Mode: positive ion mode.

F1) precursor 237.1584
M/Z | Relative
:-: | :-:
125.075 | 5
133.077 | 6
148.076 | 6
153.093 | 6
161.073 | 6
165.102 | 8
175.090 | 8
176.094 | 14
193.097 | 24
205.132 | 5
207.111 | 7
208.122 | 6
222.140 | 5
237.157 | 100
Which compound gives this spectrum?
Neutral losses: CH4O to 205.132. It comes off at 5.9 min.

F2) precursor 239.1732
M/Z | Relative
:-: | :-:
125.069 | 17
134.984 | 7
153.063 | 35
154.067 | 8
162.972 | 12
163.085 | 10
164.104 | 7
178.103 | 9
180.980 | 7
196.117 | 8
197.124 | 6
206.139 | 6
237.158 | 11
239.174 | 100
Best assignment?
Unknown. It comes off at 6.1 min.

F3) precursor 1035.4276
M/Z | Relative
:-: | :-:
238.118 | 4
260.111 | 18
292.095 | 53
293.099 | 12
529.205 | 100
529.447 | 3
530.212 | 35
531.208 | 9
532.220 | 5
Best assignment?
Composition C64H60N4NaO8+; not identified further. Some main peaks are unassigned, so the spectrum may be mixed. It comes off at 6.6 min.

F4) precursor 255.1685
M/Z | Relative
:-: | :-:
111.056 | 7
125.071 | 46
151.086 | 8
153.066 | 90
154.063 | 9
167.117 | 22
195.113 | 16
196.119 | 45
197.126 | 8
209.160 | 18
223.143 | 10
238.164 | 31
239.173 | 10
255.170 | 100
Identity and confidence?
Neutral losses: CH4O to 223.143. Candidate ion formulas, none certain: C13H23N2O3+ (score 0.88, explains 73%). The first would be C13H22N2O3 as [M+H]+. Under C13H23N2O3+: fragment formulas: 223.143 C12H19N2O2+, 197.126 C10H17N2O2+, 195.113 C10H15N2O2+, 167.117 C9H15N2O+, 153.066 C7H9N2O2+, 151.086 C8H11N2O+, 125.071 C6H9N2O+, 111.056 C5H7N2O+. It comes off at 7.0 min.

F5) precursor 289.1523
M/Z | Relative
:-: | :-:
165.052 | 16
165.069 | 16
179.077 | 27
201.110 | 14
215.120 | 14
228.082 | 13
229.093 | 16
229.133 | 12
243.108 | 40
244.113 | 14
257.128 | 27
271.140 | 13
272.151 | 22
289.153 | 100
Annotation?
Neutral losses: CH4O to 257.128, C2H4O2 to 229.133. Candidate ion formulas, none certain: C9H26N2O6P+ (score 0.10, explains 72%). It comes off at 7.1 min.

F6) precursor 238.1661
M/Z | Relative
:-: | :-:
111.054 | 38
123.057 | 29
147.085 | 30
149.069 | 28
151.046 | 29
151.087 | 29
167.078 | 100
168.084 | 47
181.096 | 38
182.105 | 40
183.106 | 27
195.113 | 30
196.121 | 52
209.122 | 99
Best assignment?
Neutral losses: C3H6 to 196.121, C4H8 to 182.105. It comes off at 7.1 min.

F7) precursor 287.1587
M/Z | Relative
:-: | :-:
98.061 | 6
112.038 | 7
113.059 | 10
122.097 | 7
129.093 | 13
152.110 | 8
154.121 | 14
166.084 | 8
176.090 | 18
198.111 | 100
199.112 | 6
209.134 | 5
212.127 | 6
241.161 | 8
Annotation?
Low-mass fragments fit 122.097 C8H12N+. Candidate ion formulas, none certain: C13H23N2O5+ (score 0.25, explains 63%). It comes off at 7.2 min.

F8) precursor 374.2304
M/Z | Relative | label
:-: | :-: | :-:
105.069 | 16 | C8H9+
107.085 | 10 | C8H11+
119.084 | 13 | C9H11+
133.098 | 16 | 
140.033 | 23 | C6H6NO3+
170.041 | 20 | 
170.079 | 11 | 
175.147 | 100 | C13H19+ (C9H13NO4 lost)
176.149 | 11 | 
188.050 | 13 | 
200.091 | 17 | C9H14NO4+ (C13H18 lost)
356.218 | 29 | C22H30NO3+ (H2O lost)
357.224 | 11 | 
374.229 | 59 | C22H32NO4+ precursor
Annotation?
[M+H]+ of C22H31NO4; best candidate, uncertain: Equisetin, CC=CC1C=CC2CC(C)CCC2C1(C)C(O)=C1C(=O)C(CO)N(C)C1=O. It comes off at 7.5 min.
Chance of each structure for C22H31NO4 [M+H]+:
  Equisetin, CC=CC1C=CC2CC(C)CCC2C1(C)C(O)=C1C(=O)C(CO)N(C)C1=O, p=0.70
  Paecilosetin, CC=CC1C=CC2CC(C)CCC2C1(C)C(O)=C1C(=O)NC(C(C)O)C1=O, p=0.10
  something else, p=0.20

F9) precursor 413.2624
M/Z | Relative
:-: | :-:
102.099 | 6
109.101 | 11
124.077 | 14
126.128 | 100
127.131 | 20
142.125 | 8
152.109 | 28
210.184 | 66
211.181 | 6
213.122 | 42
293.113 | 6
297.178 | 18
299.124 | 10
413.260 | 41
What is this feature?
Neutral losses: C8H13NO5 to 210.184. Low-mass fragments fit 126.128 C8H16N+. Candidate ion formulas, none certain: C21H37N2O6+ (score 0.11, explains 67%). It comes off at 7.7 min.

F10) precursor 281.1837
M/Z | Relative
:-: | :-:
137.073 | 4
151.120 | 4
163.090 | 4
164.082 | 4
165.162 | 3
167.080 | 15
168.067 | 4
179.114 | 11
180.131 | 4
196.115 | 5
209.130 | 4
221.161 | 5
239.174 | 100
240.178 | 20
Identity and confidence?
Neutral losses: C2H2O to 239.174. Candidate ion formulas, none certain: C15H25N2O3+ (score 0.14, explains 41%). It comes off at 7.9 min.

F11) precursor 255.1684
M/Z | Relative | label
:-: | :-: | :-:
111.054 | 13 | C5H7N2O+ (C8H16O2 lost)
139.086 | 9 | C7H11N2O+ (C6H12O2 lost)
151.085 | 7 | C8H11N2O+ (C5H12O2 lost)
153.064 | 9 | C7H9N2O2+ (C6H14O lost)
167.081 | 61 | C8H11N2O2+ (C5H12O lost)
168.085 | 6 | 
196.121 | 31 | 
209.126 | 35 | C11H17N2O2+ (C2H6O lost)
209.163 | 8 | C12H21N2O+ (CH2O2 lost)
210.133 | 10 | 
223.143 | 17 | C12H19N2O2+ (CH4O lost)
237.157 | 6 | 
238.165 | 33 | 
255.168 | 100 | C13H23N2O3+ precursor
Which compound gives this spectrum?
Best ion formula, uncertain: C13H23N2O3+. It comes off at 8.1 min.
Chance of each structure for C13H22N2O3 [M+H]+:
  COc1c(CC(C)C)[nH]c(=O)c(CC(C)C)[n+]1[O-], p=0.18
  1-hydroxy-5-methoxy-3,6-bis(2-methylpropyl)pyrazin-2-one, COc1nc(CC(C)C)c(=O)n(O)c1CC(C)C, p=0.15
  Cc1c(CC(C)C)[n+]([O-])c(O)c(CC(C)C)[n+]1[O-] (in silico), p=0.03
  something else, p=0.64

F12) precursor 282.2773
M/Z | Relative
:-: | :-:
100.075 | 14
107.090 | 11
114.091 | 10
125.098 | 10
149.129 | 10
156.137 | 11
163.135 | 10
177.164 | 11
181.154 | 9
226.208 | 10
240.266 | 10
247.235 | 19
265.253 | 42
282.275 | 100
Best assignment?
Neutral losses: C2H2O to 240.266. It comes off at 8.4 min.

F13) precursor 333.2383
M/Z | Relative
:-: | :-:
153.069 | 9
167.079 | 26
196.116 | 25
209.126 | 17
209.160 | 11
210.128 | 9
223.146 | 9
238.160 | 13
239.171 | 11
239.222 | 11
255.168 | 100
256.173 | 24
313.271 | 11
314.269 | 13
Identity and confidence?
Candidate ion formulas, none certain: C16H33N2O5+ (score 0.10, explains 56%). It comes off at 8.5 min.

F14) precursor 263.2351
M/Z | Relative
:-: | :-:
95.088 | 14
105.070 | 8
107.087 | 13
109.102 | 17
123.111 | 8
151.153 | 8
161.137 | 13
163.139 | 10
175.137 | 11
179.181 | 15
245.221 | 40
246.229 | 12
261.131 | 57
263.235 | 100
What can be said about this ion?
Best ion formula, uncertain: C18H31O+. Some main peaks are unassigned, so the spectrum may be mixed. It comes off at 8.5 min.

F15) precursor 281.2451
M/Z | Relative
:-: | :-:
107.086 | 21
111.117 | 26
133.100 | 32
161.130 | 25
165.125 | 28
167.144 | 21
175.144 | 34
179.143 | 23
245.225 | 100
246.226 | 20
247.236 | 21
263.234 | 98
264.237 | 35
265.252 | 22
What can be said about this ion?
Composition C18H33O2+; not identified further. It comes off at 8.5 min.

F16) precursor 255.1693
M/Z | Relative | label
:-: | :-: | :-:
111.055 | 18 | C5H7N2O+ (C8H16O2 lost)
139.085 | 10 | C7H11N2O+ (C6H12O2 lost)
151.085 | 6 | C8H11N2O+ (C5H12O2 lost)
153.063 | 9 | 
167.080 | 59 | C8H11N2O2+ (C5H12O lost)
167.116 | 7 | C9H15N2O+ (C4H8O2 lost)
168.083 | 11 | 
196.120 | 32 | 
209.128 | 33 | C11H17N2O2+ (C2H6O lost)
209.164 | 9 | C12H21N2O+ (CH2O2 lost)
210.134 | 12 | 
223.143 | 15 | C12H19N2O2+ (CH4O lost)
238.165 | 27 | 
255.168 | 100 | C13H23N2O3+ precursor
Annotation?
Best ion formula, uncertain: C13H23N2O3+. It comes off at 8.7 min.
Chance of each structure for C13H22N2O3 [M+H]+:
  COc1c(CC(C)C)[nH]c(=O)c(CC(C)C)[n+]1[O-], p=0.18
  1-hydroxy-5-methoxy-3,6-bis(2-methylpropyl)pyrazin-2-one, COc1nc(CC(C)C)c(=O)n(O)c1CC(C)C, p=0.15
  Cc1c(CC(C)C)[n+]([O-])c(O)c(CC(C)C)[n+]1[O-] (in silico), p=0.03
  something else, p=0.64

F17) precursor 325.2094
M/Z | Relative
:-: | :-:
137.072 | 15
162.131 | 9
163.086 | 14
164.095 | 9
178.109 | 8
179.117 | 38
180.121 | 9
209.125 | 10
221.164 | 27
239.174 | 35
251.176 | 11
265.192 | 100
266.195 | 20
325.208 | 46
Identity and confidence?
Candidate ion formulas, none certain: C17H29N2O4+ (score 0.11, explains 76%). It comes off at 8.8 min.

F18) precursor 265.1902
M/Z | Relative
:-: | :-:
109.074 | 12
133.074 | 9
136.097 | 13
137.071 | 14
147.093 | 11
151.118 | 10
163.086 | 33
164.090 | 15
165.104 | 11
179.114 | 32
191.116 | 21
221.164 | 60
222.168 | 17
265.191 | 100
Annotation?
Not annotated. It comes off at 8.9 min.

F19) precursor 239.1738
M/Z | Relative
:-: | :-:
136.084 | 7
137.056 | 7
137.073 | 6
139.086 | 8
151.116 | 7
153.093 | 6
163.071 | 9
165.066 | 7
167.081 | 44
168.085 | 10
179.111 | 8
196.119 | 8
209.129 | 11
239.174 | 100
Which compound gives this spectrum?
Candidate ion formulas, none certain: C13H23N2O2+ (score 0.57, explains 36%). The first would be C13H22N2O2 as [M+H]+. Under C13H23N2O2+: assigned ions: 209.129 C11H17N2O2+, 167.081 C8H11N2O2+, 139.086 C7H11N2O+. It comes off at 8.9 min.

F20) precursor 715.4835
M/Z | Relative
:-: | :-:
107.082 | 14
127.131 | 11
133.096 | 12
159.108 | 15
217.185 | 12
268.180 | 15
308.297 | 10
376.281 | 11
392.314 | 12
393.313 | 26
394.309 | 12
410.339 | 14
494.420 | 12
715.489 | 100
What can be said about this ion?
Low-mass fragments fit 133.096 C5H13N2O2+. It comes off at 9.3 min.

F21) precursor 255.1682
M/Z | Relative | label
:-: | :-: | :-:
111.055 | 14 | C5H7N2O+ (C8H16O2 lost)
139.085 | 9 | C7H11N2O+ (C6H12O2 lost)
151.087 | 9 | C8H11N2O+ (C5H12O2 lost)
153.066 | 11 | C7H9N2O2+ (C6H14O lost)
167.080 | 80 | C8H11N2O2+ (C5H12O lost)
168.082 | 9 | 
181.096 | 7 | C9H13N2O2+ (C4H10O lost)
196.117 | 33 | 
209.126 | 31 | 
210.134 | 9 | 
223.143 | 14 | C12H19N2O2+ (CH4O lost)
238.166 | 31 | 
253.189 | 31 | 
255.169 | 100 | C13H23N2O3+ precursor
Annotation?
Best ion formula, uncertain: C13H23N2O3+. It comes off at 9.3 min.
Chance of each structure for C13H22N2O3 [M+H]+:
  COc1c(CC(C)C)[nH]c(=O)c(CC(C)C)[n+]1[O-], p=0.18
  1-hydroxy-5-methoxy-3,6-bis(2-methylpropyl)pyrazin-2-one, COc1nc(CC(C)C)c(=O)n(O)c1CC(C)C, p=0.15
  Cc1c(CC(C)C)[n+]([O-])c(O)c(CC(C)C)[n+]1[O-] (in silico), p=0.03
  something else, p=0.64

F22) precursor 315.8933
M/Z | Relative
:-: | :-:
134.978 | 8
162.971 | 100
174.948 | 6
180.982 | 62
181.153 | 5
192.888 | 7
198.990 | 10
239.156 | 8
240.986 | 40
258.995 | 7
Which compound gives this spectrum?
Likely inorganic or metal-containing ion. It comes off at 10.4 min.

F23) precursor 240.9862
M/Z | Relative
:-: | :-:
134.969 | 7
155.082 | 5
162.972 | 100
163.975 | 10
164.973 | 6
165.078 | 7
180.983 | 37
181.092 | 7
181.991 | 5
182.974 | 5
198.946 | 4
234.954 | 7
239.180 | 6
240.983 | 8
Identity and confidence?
Likely inorganic or metal-containing ion. It comes off at 12.5 min.

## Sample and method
Source given for the study: Fungi
Instrument: maXis
Study design: A collection of fungal isolates from varied environments profiled by LC-MS on a maXis instrument for the GNPS platform.
Sample: method: maXis
Project: Fungi Collection
